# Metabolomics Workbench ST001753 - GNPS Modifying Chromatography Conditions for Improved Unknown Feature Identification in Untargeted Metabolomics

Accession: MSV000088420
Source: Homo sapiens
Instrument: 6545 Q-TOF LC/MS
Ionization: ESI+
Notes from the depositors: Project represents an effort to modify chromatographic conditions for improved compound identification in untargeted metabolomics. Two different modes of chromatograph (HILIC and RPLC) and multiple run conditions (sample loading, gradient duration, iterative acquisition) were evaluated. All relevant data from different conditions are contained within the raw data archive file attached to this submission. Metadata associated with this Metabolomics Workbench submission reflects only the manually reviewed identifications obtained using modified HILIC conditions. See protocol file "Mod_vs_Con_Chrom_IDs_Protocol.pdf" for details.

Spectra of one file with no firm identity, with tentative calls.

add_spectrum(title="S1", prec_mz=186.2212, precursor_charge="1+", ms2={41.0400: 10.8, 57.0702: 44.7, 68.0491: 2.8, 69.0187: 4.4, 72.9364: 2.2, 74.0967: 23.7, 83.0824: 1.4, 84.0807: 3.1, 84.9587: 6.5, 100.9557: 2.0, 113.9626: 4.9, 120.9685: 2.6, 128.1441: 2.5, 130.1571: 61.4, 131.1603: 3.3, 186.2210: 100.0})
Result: Tentative composition C12H28N+. The call may need more than this one scan.

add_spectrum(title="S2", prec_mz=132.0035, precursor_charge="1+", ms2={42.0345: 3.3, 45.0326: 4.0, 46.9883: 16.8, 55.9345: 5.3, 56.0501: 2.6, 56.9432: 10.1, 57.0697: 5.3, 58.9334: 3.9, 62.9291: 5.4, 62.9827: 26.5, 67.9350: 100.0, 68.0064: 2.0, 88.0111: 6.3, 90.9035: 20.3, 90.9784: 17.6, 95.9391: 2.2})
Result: Likely inorganic or metal-containing ion.

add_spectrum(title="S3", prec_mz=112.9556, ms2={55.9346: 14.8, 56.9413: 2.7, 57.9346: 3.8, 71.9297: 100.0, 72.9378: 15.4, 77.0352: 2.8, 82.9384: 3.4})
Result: Likely inorganic or metal-containing ion.

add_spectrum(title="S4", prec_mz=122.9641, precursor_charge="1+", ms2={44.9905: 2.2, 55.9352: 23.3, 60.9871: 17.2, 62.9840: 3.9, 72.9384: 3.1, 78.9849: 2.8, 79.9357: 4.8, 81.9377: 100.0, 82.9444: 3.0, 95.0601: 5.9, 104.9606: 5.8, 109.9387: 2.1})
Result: Likely inorganic or metal-containing ion.

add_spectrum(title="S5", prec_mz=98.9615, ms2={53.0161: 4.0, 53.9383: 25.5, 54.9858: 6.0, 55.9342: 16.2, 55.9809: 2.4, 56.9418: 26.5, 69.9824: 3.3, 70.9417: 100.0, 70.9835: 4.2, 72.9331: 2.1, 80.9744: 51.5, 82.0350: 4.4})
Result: Likely inorganic or metal-containing ion.

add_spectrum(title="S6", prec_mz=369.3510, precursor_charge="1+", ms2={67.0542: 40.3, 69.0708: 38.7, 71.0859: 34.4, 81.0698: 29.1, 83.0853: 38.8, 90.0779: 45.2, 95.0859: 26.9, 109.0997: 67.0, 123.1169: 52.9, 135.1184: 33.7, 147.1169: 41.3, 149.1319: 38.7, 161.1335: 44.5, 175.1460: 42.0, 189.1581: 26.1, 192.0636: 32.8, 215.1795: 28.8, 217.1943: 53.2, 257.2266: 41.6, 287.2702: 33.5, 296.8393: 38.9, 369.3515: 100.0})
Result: Ion formula C27H45+; adduct and structure open.

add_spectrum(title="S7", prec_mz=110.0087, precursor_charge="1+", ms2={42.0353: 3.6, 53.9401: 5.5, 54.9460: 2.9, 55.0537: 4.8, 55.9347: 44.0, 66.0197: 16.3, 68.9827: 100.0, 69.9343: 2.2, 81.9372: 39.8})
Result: Likely inorganic or metal-containing ion.

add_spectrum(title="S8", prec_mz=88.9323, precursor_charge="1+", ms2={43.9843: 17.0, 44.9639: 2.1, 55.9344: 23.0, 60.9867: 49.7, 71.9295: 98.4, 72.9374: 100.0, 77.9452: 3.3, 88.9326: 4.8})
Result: Likely inorganic or metal-containing ion.

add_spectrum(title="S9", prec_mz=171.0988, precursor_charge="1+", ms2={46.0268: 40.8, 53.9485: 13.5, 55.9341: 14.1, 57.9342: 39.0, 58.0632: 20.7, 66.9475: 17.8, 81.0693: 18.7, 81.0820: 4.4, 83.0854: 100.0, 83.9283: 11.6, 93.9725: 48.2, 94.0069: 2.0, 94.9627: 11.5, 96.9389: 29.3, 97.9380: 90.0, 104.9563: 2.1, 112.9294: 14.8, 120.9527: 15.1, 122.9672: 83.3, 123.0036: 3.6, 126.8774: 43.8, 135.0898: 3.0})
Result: No annotation.

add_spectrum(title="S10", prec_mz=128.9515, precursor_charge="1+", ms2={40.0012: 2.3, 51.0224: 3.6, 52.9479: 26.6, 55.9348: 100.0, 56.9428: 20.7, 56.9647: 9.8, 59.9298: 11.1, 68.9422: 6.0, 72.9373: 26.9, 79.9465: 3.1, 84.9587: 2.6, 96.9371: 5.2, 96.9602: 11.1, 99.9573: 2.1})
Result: Likely inorganic or metal-containing ion.

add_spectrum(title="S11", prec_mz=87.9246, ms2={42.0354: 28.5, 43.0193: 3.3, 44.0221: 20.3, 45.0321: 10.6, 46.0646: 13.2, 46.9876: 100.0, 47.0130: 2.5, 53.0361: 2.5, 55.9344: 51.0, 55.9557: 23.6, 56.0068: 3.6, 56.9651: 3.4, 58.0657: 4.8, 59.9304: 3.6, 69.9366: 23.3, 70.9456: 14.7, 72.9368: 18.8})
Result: Likely inorganic or metal-containing ion.

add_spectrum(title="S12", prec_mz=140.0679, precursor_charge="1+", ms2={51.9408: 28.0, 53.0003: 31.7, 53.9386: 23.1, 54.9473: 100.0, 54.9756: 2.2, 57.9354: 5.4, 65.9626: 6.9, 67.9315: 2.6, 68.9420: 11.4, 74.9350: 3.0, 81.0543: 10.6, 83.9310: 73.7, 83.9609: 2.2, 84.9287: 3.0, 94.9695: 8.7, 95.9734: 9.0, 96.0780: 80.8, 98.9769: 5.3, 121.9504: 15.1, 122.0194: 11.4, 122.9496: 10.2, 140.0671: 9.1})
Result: Tentative composition C5H11NNaO2+. The call may need more than this one scan. Much of the strong signal is not assigned to this ion.

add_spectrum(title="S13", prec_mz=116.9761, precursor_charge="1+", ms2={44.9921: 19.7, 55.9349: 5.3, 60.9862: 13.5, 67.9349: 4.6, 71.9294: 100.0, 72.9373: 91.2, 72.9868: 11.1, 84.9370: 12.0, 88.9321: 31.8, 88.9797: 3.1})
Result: Likely inorganic or metal-containing ion.

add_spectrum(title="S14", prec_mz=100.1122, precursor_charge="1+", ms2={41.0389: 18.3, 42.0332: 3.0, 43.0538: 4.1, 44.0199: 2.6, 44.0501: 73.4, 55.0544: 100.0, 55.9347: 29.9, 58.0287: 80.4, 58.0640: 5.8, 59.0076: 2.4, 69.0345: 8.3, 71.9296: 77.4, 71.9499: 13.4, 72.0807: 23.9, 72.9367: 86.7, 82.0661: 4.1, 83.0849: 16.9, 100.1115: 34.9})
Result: Ion C6H14N+, likely [M+H]+ of C6H13N; structure open.

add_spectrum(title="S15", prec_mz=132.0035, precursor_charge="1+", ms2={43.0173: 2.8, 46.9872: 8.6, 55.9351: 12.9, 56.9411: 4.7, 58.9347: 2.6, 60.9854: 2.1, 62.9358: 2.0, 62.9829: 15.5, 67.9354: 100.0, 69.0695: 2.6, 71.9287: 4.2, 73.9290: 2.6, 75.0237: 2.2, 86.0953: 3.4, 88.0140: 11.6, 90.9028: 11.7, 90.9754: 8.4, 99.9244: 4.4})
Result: Likely inorganic or metal-containing ion.

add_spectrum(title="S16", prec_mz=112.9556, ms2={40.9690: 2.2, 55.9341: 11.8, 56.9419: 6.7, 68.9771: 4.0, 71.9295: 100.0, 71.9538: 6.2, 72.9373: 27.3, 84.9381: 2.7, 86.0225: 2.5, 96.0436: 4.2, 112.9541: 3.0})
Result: Likely inorganic or metal-containing ion.

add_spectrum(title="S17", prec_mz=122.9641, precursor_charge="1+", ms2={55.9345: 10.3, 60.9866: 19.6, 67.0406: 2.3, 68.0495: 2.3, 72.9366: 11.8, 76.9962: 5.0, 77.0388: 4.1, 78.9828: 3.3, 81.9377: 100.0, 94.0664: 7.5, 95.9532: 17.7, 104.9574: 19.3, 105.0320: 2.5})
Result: Likely inorganic or metal-containing ion.

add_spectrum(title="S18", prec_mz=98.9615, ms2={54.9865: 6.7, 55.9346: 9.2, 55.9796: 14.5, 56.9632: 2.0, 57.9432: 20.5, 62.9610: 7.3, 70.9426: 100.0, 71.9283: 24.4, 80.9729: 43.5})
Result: Likely inorganic or metal-containing ion.

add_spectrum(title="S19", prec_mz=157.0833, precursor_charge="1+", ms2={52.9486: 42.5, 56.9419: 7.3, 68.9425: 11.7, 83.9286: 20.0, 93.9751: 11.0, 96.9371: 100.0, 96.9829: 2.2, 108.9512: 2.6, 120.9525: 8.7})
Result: Likely inorganic or metal-containing ion.

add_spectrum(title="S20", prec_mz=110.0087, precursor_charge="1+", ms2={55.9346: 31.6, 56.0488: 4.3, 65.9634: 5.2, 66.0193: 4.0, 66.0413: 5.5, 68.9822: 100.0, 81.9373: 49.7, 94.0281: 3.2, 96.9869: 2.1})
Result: Likely inorganic or metal-containing ion.

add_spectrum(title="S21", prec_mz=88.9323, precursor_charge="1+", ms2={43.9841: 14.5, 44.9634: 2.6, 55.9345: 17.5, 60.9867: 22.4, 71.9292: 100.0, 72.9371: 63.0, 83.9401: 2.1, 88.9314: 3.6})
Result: Likely inorganic or metal-containing ion.

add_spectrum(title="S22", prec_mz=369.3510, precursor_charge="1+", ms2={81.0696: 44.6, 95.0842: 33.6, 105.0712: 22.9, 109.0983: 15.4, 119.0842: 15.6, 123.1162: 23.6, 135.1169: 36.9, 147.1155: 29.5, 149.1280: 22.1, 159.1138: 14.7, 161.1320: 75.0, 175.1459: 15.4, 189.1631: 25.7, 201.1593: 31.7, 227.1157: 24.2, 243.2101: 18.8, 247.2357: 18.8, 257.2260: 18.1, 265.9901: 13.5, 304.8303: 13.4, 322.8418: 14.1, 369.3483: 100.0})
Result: Ion formula C27H45+; adduct and structure open.
